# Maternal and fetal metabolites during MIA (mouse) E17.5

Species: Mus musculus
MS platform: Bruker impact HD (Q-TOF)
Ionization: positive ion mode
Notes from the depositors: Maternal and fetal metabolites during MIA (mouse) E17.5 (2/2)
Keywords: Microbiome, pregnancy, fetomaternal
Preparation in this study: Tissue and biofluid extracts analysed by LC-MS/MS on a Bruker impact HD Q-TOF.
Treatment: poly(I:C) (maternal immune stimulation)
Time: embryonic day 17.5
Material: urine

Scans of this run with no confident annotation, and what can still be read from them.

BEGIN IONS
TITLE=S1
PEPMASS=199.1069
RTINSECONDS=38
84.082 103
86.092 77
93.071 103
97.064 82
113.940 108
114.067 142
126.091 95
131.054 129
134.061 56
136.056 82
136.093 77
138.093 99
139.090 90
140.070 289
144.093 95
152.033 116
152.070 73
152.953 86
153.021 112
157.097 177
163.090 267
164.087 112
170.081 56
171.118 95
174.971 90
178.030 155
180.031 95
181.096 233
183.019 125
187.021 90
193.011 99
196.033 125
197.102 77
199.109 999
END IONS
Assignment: Ion formula probably C9H15N2O3+. This scan alone may not settle the call.

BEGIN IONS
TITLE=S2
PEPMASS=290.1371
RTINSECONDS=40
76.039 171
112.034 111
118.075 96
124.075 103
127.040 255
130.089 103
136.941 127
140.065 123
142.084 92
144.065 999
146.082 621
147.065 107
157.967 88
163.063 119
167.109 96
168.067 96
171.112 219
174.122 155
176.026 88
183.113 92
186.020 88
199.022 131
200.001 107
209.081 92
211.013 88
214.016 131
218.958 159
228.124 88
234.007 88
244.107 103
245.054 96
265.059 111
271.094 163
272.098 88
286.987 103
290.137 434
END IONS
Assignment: Small ions: 174.122 C7H16N3O2+, 144.065 C6H10NO3+, 76.039 C2H6NO2+. Candidate ion formulas, none certain: C16H20NO4+ (score 0.20, explains 40%).

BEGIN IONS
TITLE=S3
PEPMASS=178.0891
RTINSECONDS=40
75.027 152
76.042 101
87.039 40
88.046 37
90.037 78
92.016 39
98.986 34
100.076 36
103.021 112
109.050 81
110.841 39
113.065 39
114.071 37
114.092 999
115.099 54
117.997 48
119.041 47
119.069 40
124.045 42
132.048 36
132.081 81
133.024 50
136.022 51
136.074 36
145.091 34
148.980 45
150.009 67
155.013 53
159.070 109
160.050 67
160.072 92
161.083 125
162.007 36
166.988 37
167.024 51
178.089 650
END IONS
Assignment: Ion formula probably C7H16NO2S+.
Peaks:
  m/z 178.089 precursor
  m/z 114.092 C6H12NO+ loss of CH4OS
  m/z 103.021 C4H7OS+ loss of C3H9NO
  m/z 90.037 C3H8NS+ loss of C4H8O2
  m/z 75.027 C3H7S+

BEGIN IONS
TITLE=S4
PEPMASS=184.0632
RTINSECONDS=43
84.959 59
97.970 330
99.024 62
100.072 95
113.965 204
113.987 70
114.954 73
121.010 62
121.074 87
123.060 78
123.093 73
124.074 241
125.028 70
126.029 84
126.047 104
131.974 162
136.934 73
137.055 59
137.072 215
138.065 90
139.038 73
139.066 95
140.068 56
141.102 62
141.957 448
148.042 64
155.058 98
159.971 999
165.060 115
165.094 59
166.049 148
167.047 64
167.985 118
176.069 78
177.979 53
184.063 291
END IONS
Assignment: Small ions: 123.093 C7H11N2+.

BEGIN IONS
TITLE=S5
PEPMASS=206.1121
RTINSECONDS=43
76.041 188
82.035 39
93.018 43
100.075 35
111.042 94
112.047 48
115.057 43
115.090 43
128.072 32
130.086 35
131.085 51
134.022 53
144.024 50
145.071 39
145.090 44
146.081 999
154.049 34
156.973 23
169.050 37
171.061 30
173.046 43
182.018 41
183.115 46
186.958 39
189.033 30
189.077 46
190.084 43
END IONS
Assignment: Small ions: 146.081 C6H12NO3+.

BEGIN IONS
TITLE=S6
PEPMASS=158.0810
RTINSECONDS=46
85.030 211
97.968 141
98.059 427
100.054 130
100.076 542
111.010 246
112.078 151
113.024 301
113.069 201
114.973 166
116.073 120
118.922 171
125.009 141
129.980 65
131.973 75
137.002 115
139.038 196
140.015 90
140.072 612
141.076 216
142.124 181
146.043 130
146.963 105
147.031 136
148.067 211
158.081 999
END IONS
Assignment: Ion C7H12NO3+, likely [M+H]+ of C7H11NO3; structure open.

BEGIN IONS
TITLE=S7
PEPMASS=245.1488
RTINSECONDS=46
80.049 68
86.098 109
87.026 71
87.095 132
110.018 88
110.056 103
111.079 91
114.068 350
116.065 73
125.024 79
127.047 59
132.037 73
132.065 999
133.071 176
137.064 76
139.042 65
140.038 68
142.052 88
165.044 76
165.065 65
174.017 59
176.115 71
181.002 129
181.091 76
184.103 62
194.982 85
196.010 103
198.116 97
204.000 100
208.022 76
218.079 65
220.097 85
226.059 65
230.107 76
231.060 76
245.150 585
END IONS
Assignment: Small ions: 132.065 C5H10NO3+.

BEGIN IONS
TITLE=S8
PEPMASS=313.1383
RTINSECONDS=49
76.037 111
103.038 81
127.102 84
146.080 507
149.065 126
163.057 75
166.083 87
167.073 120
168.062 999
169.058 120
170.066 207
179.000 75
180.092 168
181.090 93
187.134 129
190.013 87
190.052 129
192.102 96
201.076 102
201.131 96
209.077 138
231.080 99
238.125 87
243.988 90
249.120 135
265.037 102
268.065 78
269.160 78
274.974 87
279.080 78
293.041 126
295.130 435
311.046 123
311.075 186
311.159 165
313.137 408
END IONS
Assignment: Small ions: 146.080 C6H12NO3+, 103.038 C4H7O3+. Candidate ion formulas, none certain: C14H21N2O6+ (score 0.42, explains 58%).

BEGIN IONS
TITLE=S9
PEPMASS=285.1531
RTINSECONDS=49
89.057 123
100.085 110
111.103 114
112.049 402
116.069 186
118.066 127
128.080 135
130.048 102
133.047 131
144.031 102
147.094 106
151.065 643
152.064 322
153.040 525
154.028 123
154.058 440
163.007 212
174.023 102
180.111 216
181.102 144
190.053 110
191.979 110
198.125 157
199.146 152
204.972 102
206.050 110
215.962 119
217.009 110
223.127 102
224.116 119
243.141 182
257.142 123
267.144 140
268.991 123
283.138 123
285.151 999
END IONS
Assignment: Neutral losses: H2O to 267.144, C2H2O to 243.141. Small ions: 116.069 C5H10NO2+, 112.049 C4H6N3O+.

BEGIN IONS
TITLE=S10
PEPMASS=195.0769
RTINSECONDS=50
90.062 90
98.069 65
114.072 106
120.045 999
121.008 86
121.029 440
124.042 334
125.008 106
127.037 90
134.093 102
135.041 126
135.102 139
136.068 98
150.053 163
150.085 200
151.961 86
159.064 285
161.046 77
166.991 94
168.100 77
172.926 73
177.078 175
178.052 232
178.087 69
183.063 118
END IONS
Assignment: Tentatively 4-Aminohippuric acid, Nc1ccc(C(=O)NCC(=O)O)cc1 (C9H10N2O3, [M+H]+).

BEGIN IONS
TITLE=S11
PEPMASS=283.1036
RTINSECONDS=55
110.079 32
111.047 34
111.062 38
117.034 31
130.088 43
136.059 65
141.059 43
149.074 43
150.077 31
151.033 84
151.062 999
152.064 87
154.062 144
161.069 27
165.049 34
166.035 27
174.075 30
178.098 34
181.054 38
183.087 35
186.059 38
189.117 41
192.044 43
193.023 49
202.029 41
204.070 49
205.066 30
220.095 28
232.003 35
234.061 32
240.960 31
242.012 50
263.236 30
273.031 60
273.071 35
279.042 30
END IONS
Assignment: Neutral losses: C5H7NO3 to 154.062, C5H8O4 to 151.062.

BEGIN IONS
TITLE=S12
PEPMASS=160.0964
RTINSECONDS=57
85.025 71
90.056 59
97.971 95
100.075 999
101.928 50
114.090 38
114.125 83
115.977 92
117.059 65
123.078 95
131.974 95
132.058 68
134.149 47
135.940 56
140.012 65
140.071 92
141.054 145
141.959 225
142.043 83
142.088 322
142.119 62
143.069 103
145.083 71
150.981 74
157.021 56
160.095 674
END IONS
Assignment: Ion C7H14NO3+, likely [M+H]+ of C7H13NO3; structure open.
Peaks:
  m/z 160.095 precursor
  m/z 142.088 C7H12NO2+ loss of H2O
  m/z 100.075 C5H10NO+ loss of C2H4O2
  m/z 90.056 C3H8NO2+ loss of C4H6O
Possible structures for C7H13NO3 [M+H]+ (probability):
  C2:0 N-Acyl 5-aminovaleric acid, CC(=O)NCCCCC(=O)O: 0.09
  COC(=O)C1CC(O)CCN1: 0.05
  methyl 5-(hydroxymethyl)pyrrolidine-2-carboxylate, COC(=O)C1CCC(CO)N1: 0.05
  none of these: 0.81

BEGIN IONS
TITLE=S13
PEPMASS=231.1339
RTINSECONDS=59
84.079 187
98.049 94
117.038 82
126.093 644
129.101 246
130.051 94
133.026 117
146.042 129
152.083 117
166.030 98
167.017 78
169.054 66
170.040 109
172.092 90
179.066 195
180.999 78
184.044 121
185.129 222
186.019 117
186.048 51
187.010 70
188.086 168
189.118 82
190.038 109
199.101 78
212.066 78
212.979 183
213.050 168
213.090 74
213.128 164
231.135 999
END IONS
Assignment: Ion formula probably C10H19N2O4+. Some main peaks are unassigned, so the spectrum may be mixed.

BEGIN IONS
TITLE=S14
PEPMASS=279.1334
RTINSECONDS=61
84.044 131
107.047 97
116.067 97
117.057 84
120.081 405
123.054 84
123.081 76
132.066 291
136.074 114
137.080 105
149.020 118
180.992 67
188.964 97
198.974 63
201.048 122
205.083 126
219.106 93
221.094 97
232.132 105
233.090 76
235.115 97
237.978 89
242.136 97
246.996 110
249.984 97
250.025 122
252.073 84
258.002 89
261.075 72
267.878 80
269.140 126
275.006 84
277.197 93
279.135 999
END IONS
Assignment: Ion formula probably C14H19N2O4+.

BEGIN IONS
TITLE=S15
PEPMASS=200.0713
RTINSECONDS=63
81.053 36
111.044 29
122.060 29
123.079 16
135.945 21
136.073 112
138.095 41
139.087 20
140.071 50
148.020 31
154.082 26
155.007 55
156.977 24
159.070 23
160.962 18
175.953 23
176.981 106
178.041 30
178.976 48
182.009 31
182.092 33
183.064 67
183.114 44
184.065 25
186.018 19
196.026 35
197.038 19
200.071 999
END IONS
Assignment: Ion formula probably C7H15NNaO2S+. Another ion of the same compound would help confirm this.

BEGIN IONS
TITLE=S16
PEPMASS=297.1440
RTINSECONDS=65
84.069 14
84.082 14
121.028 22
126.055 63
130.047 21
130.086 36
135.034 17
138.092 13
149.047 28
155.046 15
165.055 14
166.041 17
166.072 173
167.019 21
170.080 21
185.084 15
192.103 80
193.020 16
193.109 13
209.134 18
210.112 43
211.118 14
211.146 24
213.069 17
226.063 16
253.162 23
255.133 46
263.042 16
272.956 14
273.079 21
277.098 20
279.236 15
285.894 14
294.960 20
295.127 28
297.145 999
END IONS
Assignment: Neutral losses: C2H2O to 255.133. Candidate ion formulas, none certain: C14H21N2O5+ (score 0.25, explains 61%).
